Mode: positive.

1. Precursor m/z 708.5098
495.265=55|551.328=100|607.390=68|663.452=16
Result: Losses from the precursor: C2H7N to 663.452. Tentative formulas, best first: C44H71NO4P+ (100% of fragment height). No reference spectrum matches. Retention 21.6 min.

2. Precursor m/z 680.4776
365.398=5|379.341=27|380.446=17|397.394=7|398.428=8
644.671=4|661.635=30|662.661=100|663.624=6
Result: Best ion formula, uncertain: C42H67NO4P+. Another ion of the same compound would help confirm this. Some main peaks are unassigned, so the spectrum may be mixed. Retention 21.6 min.

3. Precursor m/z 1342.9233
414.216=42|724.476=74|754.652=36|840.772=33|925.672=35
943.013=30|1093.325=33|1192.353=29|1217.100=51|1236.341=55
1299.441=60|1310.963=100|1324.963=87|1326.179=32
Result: Composition C84H130NO8P2+; not identified further. Another ion of the same compound would help confirm this. Retention 21.7 min.

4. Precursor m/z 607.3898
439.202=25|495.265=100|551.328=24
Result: Likely formula C38H55O4P ([M+H]+, ion C38H56O4P+). Likely class: Organic phosphoric acids and derivatives. (p = 0.88). Retention 21.8 min.
Fragment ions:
439.202 C26H32O4P+ (C12H24 lost)
495.265 C30H40O4P+ (C8H16 lost)
551.328 C34H48O4P+ (C4H8 lost)
Structure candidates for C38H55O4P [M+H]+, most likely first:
CC(C)(C)c1ccc(OP(=O)(Oc2ccc(C(C)(C)C)cc2C(C)(C)C)Oc2ccc(C(C)(C)C)cc2C(C)(C)C)cc1 (in silico): 16%
(2-tert-butylphenyl) bis(2,4-ditert-butylphenyl) phosphate, CC(C)(C)c1ccc(OP(=O)(Oc2ccccc2C(C)(C)C)Oc2ccc(C(C)(C)C)cc2C(C)(C)C)c(C(C)(C)C)c1: 4%
not listed: 80%

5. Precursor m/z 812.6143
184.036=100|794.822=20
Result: Likely formula C46H86NO8P ([M+H]+, ion C46H87NO8P+). Likely class: Glycerophospholipids. (p = 0.79). Retention 21.8 min.
Fragment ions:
184.036 C4H11NO5P+

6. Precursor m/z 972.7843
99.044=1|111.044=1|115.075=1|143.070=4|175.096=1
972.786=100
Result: Fragments with one fitting formula: 143.070 C7H11O3+, 115.075 C6H11O2+, 111.044 C6H7O2+, 99.044 C5H7O2+. No confident formula. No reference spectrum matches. Retention 21.8 min.

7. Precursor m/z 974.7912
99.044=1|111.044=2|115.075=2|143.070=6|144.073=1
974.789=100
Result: Fragments with one fitting formula: 143.070 C7H11O3+, 115.075 C6H11O2+, 111.044 C6H7O2+, 99.044 C5H7O2+. No confident formula. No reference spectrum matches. Retention 21.9 min.

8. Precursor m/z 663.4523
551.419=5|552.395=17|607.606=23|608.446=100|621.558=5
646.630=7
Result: Composition C42H64O4P+; not identified further. A better scan would help confirm this. Some main peaks are unassigned, so the spectrum may be mixed. Retention 21.9 min.

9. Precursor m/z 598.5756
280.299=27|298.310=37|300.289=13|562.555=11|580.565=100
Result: Tentatively the lipid Cer 37:0;O3 (C37H75NO4, [M+H]+). (p = 0.60). Retention 21.9 min.
Fragment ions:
280.299 C19H38N+
298.310 C19H40NO+
300.289 C18H38NO2+
562.555 C37H72NO2+ (2 H2O lost)
580.565 C37H74NO3+ (H2O lost)

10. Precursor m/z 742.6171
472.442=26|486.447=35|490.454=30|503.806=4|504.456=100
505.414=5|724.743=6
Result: Composition C43H84NO8+; not identified further. A better scan would help confirm this. Retention 21.9 min.

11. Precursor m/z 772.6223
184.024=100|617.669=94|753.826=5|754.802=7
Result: Best ion formula, uncertain: C44H87NO7P+. A better scan would help confirm this. Retention 22.0 min.

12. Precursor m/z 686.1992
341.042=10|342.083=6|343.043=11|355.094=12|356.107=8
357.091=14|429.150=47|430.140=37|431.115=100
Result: Likely siloxane background ion. A better scan would help confirm this. (p = 0.93). Retention 22.0 min.

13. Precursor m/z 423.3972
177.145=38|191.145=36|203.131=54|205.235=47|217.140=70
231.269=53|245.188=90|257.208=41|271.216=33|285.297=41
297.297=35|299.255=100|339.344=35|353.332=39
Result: Best ion formula, uncertain: C31H51+. A better scan would help confirm this. Some main peaks are unassigned, so the spectrum may be mixed. Retention 22.1 min.

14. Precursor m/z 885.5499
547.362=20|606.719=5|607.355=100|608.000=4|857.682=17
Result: [M+H]+ of C55H72N4O6; a weak lead is Pheophytin-b, C=Cc1c(C)c2cc3nc(c4c5[nH]c(cc6nc(cc1[nH]2)C(C=O)=C6CC)c(C)c5C(=O)C4C(=O)OC)C(CCC(=O)OCC=C(C)CCCC(C)CCCC(C)CCCC(C)C)C3C or something close to it. Likely class: Tetrapyrroles and derivatives. A better scan would help confirm this. (p = 0.61). Retention 22.1 min.
Fragment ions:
547.362 C33H47N4O3+
607.355 C44H47O2+
Structure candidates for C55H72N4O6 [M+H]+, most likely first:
Pheophytin-b, C=Cc1c(C)c2cc3nc(c4c5[nH]c(cc6nc(cc1[nH]2)C(C=O)=C6CC)c(C)c5C(=O)C4C(=O)OC)C(CCC(=O)OCC=C(C)CCCC(C)CCCC(C)CCCC(C)C)C3C: 61%
not listed: 39%

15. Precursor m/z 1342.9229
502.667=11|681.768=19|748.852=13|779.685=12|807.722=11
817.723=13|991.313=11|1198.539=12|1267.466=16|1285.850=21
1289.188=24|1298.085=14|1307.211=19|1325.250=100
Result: Best ion formula, uncertain: C84H130NO8P2+. Another ion of the same compound would help confirm this. Some main peaks are unassigned, so the spectrum may be mixed. Retention 22.1 min.

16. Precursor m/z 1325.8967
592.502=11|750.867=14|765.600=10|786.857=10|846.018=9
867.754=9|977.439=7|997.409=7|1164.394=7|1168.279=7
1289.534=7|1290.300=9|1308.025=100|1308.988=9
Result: Best ion formula, uncertain: C84H127O8P2+. Another ion of the same compound would help confirm this. Retention 22.1 min.

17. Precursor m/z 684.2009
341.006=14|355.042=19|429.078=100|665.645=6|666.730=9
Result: Likely siloxane background ion. A better scan would help confirm this. (p = 0.93). Retention 22.2 min.

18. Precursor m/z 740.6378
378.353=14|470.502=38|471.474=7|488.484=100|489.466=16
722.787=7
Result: Composition C44H86NO7+; not identified further. A better scan would help confirm this. Retention 22.2 min.

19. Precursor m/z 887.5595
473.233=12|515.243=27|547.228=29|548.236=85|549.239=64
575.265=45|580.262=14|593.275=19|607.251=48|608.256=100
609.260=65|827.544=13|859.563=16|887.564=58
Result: Best ion formula, uncertain: C55H73N4O6+. What was isolated is the M+2 isotope of that ion. Retention 22.2 min.

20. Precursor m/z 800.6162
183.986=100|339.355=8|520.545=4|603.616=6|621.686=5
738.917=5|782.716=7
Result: Best ion formula, uncertain: C45H87NO8P+. A better scan would help confirm this. Retention 22.3 min.

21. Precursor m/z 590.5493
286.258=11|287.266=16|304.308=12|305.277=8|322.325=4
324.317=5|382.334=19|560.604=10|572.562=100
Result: Composition C38H72NO3+; not identified further. A better scan would help confirm this. Some main peaks are unassigned, so the spectrum may be mixed. Retention 22.3 min.

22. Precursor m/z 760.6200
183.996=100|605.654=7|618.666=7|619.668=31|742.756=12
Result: Best ion formula, uncertain: C43H87NO7P+. A better scan would help confirm this. Retention 22.3 min.

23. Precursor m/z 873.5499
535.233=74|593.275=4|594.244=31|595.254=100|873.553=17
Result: Likely formula C54H72N4O6 ([M+H]+, ion C54H73N4O6+). Likely class: Tetrapyrroles and derivatives. (p = 0.82). Retention 22.3 min.
Fragment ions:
535.233 C32H31N4O4+
593.275 C35H37N4O5+
594.244 C34H34N4O6+•
595.254 C34H35N4O6+
873.553 C54H73N4O6+ precursor
Structure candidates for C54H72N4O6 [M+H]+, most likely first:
CCC1=C(C)c2cc3[nH]c(cc4nc(c5c6[nH]c(cc1n2)c(C)c6C(=O)C5C(=O)OC)C(CCC(=O)OCC=C(C)CCCC(C)CCCC(C)CCCC(C)C)C4C)c(C)c3C=O: 30%
C=CC1=C(C)C2=NC1=CC1=NC(=CC3=C(C)C4=C(O)C(O)(C(=O)OC)C(=C5NC(=C2)CC5CCC(=O)OCC=C(C)CCCC(C)CCCC(C)CCCC(C)C)C4=N3)C(CC)=C1C: 5%
not listed: 65%

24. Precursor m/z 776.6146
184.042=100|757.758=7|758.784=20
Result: Best ion formula, uncertain: C43H87NO8P+. Retention 22.4 min.

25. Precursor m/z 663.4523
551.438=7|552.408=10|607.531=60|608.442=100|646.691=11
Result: Best ion formula, uncertain: C42H64O4P+. A better scan would help confirm this. Some main peaks are unassigned, so the spectrum may be mixed. Retention 22.4 min.

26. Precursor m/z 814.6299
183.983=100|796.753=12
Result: Best ion formula, uncertain: C46H89NO8P+. Some main peaks are unassigned, so the spectrum may be mixed. Retention 22.4 min.

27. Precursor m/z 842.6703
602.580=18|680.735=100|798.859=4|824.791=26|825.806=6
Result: Best ion formula, uncertain: C48H92NO10+. A better scan would help confirm this. Some main peaks are unassigned, so the spectrum may be mixed. Retention 22.5 min.

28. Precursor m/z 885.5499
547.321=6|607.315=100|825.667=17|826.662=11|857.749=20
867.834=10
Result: [M+H]+ of C55H72N4O6; a weak lead is Pheophytin-b, C=Cc1c(C)c2cc3nc(c4c5[nH]c(cc6nc(cc1[nH]2)C(C=O)=C6CC)c(C)c5C(=O)C4C(=O)OC)C(CCC(=O)OCC=C(C)CCCC(C)CCCC(C)CCCC(C)C)C3C or something close to it. Likely class: Tetrapyrroles and derivatives. A better scan would help confirm this. (p = 0.61). Retention 22.5 min.
Fragment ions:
607.315 C38H43N2O5+
Structure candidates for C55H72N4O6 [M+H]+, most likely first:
Pheophytin-b, C=Cc1c(C)c2cc3nc(c4c5[nH]c(cc6nc(cc1[nH]2)C(C=O)=C6CC)c(C)c5C(=O)C4C(=O)OC)C(CCC(=O)OCC=C(C)CCCC(C)CCCC(C)CCCC(C)C)C3C: 61%
not listed: 39%

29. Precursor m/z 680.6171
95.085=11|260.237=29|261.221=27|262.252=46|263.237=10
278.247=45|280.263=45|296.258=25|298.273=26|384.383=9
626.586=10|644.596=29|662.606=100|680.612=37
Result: Likely formula C42H81NO5 ([M+H]+, ion C42H82NO5+). (p = 0.89). Retention 22.5 min.
Fragment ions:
95.085 C7H11+
260.237 C18H30N+
261.221 C18H29O+
262.252 C18H32N+
263.237 C18H31O+
278.247 C18H32NO+
280.263 C18H34NO+
296.258 C18H34NO2+
298.273 C18H36NO2+
384.383 C24H50NO2+
626.586 C42H76NO2+ (3 H2O lost)
644.596 C42H78NO3+ (2 H2O lost)
662.606 C42H80NO4+ (H2O lost)
680.612 C42H82NO5+ precursor

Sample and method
Source given for the study: soil microbial community
Instrument: LTQ Orbitrap Velos Pro
Sample: method: LC-MS/MS positive mode, reversed-phase lipidomics; treatment: rewetting with water to 19% gravimetric water; material: arid grassland soil; time: 10 min after wet-up
Title: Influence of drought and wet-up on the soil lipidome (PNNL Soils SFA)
